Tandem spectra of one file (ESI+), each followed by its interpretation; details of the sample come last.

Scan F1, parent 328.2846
strong (>30%): 74.0971 [C4H12N+]
medium (5-30%): 57.0707 [C4H9+] 80.9485
weak (<5%): 68.9191 252.8738
Ion C19H38NO3+, likely [M+H]+ of C19H37NO3; structure open. Confidence 0.82. RT = 514 s

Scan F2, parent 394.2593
strong (>30%): 74.0971 [C4H12N+]
medium (5-30%): 57.0706 [C4H9+] 95.9410 217.8325 217.8576 303.3391
weak (<5%): 79.9929
The ion is C22H36NO5+. This scan alone may not settle the call. Confidence 0.94. RT = 479 s

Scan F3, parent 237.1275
strong (>30%): 103.0546 [C8H7+] 131.0494 [C9H7O+] 131.0855 [C10H11+] 159.0806 [C11H11O+ loss of C6H6] 209.1326 [C16H17+ loss of CO] 219.1174 [C17H15+ loss of H2O] 237.1284 [C17H17O+ precursor]
medium (5-30%): 55.9351 91.0545 [C7H7+] 105.0340 [C7H5O+] 119.0859 [C9H11+] 129.0700 [C10H9+] 179.0857 [C14H11+ loss of C3H6O] 181.1015 [C14H13+ loss of C3H4O] 183.9116 194.1094 [C15H14+•] 195.1162 201.9226 204.0936 213.9227 222.1043 [C16H14O+•] 222.9642
Ion C17H17O+, likely [M+H]+ of C17H16O; structure open. Confidence 0.82. RT = 488 s

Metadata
Source given for the study: environmental samples
Instrument: Q Exactive HF
Preparation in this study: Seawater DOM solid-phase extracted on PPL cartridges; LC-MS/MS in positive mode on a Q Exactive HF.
This injection: extract: PPL solid-phase extraction; method: LC-MS/MS positive mode, Q Exactive HF; setting: ocean cast 12; material: seawater dissolved organic matter
Title: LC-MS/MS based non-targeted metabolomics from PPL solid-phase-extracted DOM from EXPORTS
Tags: DOM, LC-MS/MS
